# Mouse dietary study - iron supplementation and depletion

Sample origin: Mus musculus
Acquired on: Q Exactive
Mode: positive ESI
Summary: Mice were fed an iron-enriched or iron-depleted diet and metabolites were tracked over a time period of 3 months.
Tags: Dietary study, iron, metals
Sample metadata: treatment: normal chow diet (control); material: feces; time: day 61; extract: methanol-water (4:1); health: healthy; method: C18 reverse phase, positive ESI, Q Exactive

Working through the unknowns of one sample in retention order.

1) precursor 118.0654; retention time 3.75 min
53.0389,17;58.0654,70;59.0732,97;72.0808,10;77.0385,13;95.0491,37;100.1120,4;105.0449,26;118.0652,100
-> Ion formula C8H8N+; adduct and structure open.

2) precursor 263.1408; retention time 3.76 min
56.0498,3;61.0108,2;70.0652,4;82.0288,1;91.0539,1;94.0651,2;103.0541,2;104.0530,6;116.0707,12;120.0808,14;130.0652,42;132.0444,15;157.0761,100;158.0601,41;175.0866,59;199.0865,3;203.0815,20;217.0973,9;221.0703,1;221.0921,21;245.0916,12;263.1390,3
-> Tentative composition C14H19N2O3+. (p = 0.51).
Peak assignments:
  m/z 116.0707 C5H10NO2+
  m/z 120.0808 C8H10N+
  m/z 130.0652 C9H8N+
  m/z 132.0444 C8H6NO+
  m/z 157.0761 C10H9N2+
  m/z 158.0601 C10H8NO+
  m/z 175.0866 C10H11N2O+ loss of C4H8O2
  m/z 203.0815 C11H11N2O2+ loss of C3H8O
  m/z 217.0973 C12H13N2O2+ loss of C2H6O
  m/z 221.0921 C11H13N2O3+ loss of C3H6
  m/z 263.1390 C14H19N2O3+ precursor

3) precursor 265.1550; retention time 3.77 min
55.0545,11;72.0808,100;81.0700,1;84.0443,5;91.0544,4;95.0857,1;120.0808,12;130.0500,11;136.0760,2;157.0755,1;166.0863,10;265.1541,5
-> [M+H]+ of C14H20N2O3; probably Valylphenylalanine, CC(C)C(N)C(=O)NC(Cc1ccccc1)C(=O)O or a near isomer. Class: Carboxylic acids and derivatives. (p = 0.76).
Peak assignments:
  m/z 55.0545 C4H7+
  m/z 72.0808 C4H10N+
  m/z 84.0443 C4H6NO+
  m/z 120.0808 C8H10N+
  m/z 130.0500 C5H8NO3+
  m/z 166.0863 C9H12NO2+ loss of C5H9NO
  m/z 265.1541 C14H21N2O3+ precursor
Candidates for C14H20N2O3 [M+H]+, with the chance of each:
  Valylphenylalanine, CC(C)C(N)C(=O)NC(Cc1ccccc1)C(=O)O (76%)
  not listed (24%)

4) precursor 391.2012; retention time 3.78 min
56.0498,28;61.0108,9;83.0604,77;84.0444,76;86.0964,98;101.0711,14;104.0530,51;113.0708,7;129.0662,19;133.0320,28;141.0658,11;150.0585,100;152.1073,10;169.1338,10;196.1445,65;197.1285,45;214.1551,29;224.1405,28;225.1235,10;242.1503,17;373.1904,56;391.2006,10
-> [M+H]+ of C16H30N4O5S; a weak lead is Gln-Leu-Met, CSCCC(NC(=O)C(CC(C)C)NC(=O)C(N)CCC(N)=O)C(=O)O or something close to it. Class: Polypeptides. (p = 0.52).
Peak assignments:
  m/z 56.0498 C3H6N+
  m/z 61.0108 C2H5S+
  m/z 83.0604 C4H7N2+
  m/z 84.0444 C4H6NO+
  m/z 86.0964 C5H12N+
  m/z 101.0711 C4H9N2O+
  m/z 104.0530 C4H10NS+
  m/z 113.0708 C5H9N2O+
  m/z 129.0662 C5H9N2O2+
  m/z 133.0320 C5H9O2S+
  m/z 141.0658 C6H9N2O2+
  m/z 150.0585 C5H12NO2S+
  m/z 152.1073 C9H14NO+
  m/z 169.1338 C9H17N2O+
  m/z 196.1445 C10H18N3O+
  m/z 197.1285 C10H17N2O2+
  m/z 214.1551 C10H20N3O2+
  m/z 224.1405 C13H20O3+•
  m/z 225.1235 C11H17N2O3+
  m/z 242.1503 C11H20N3O3+
  m/z 373.1904 C16H29N4O4S+ loss of H2O
  m/z 391.2006 C16H31N4O5S+ precursor
Candidates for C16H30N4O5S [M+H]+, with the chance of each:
  Gln-Leu-Met, CSCCC(NC(=O)C(CC(C)C)NC(=O)C(N)CCC(N)=O)C(=O)O (17%)
  Gln-Ile-Met, CCC(C)C(NC(=O)C(N)CCC(N)=O)C(=O)NC(CCSC)C(=O)O (14%)
  not listed (69%)

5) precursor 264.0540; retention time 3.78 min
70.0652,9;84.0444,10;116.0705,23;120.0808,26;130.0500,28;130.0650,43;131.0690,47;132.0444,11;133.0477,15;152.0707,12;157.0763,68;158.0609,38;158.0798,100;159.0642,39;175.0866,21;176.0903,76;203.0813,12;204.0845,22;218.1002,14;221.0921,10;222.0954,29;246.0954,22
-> Small ions: 157.0763 C10H9N2+, 152.0707 C8H10NO2+, 130.0650 C9H8N+, 130.0500 C5H8NO3+, 120.0808 C8H10N+, 116.0705 C5H10NO2+, 84.0444 C4H6NO+, 70.0652 C4H8N+. Often a marker: 130.0650 (indole methylene), 120.0808 (phenylalanine immonium); isomers are possible. Formula: undetermined. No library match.

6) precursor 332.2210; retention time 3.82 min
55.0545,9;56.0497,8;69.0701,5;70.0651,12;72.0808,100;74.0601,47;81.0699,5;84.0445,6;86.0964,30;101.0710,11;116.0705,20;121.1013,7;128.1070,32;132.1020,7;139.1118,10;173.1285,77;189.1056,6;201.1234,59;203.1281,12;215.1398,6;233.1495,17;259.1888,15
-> Small ions: 139.1118 C9H15O+, 132.1020 C6H14NO2+, 128.1070 C7H14NO+, 121.1013 C9H13+, 116.0705 C5H10NO2+, 101.0710 C4H9N2O+, 86.0964 C5H12N+, 84.0445 C4H6NO+, 81.0699 C6H9+, 74.0601 C3H8NO+, 72.0808 C4H10N+, 70.0651 C4H8N+, 56.0497 C3H6N+, 55.0545 C4H7+. Often a marker: 86.0964 (leucine or isoleucine immonium); isomers are possible. Formula: undetermined. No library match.

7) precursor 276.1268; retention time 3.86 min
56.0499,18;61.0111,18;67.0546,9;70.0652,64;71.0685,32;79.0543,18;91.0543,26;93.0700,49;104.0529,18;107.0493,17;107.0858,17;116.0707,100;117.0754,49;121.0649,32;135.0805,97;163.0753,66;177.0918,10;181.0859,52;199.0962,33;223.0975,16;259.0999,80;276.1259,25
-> Ion formula C12H22NO4S+; adduct and structure open. A better scan would help confirm this. (p = 0.95).
Peak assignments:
  m/z 61.0111 C2H5S+
  m/z 67.0546 C5H7+
  m/z 79.0543 C6H7+
  m/z 91.0543 C7H7+
  m/z 93.0700 C7H9+
  m/z 107.0493 C7H7O+
  m/z 107.0858 C8H11+
  m/z 121.0649 C8H9O+
  m/z 135.0805 C9H11O+
  m/z 163.0753 C10H11O2+
  m/z 177.0918 C11H13O2+ loss of CH9NO2S
  m/z 181.0859 C10H13O3+ loss of C2H9NOS
  m/z 199.0962 C10H15O4+ loss of C2H7NS
  m/z 259.0999 C12H19O4S+ loss of NH3
  m/z 276.1259 C12H22NO4S+ precursor

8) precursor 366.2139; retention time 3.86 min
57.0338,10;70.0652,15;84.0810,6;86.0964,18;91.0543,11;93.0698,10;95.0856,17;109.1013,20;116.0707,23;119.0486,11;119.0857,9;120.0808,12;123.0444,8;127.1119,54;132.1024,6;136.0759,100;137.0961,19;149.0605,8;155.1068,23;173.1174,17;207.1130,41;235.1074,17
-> Tentative composition C17H28N5O4+. (p = 0.55).
Peak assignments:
  m/z 57.0338 C3H5O+
  m/z 70.0652 C4H8N+
  m/z 84.0810 C5H10N+
  m/z 86.0964 C5H12N+
  m/z 91.0543 C7H7+
  m/z 93.0698 C7H9+
  m/z 95.0856 C7H11+
  m/z 109.1013 C8H13+
  m/z 116.0707 C5H10NO2+
  m/z 119.0486 C8H7O+
  m/z 119.0857 C9H11+
  m/z 120.0808 C8H10N+
  m/z 123.0444 C7H7O2+
  m/z 127.1119 C8H15O+
  m/z 132.1024 C6H14NO2+
  m/z 136.0759 C8H10NO+
  m/z 137.0961 C9H13O+
  m/z 149.0605 C9H9O2+
  m/z 155.1068 C9H15O2+
  m/z 173.1174 C9H17O3+
  m/z 207.1130 C11H15N2O2+
  m/z 235.1074 C12H15N2O3+
Candidates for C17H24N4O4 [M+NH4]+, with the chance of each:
  CC(NC(=O)C1CCCN1C(=O)C(N)Cc1ccc(O)cc1)C(N)=O (14%)
  not listed (86%)
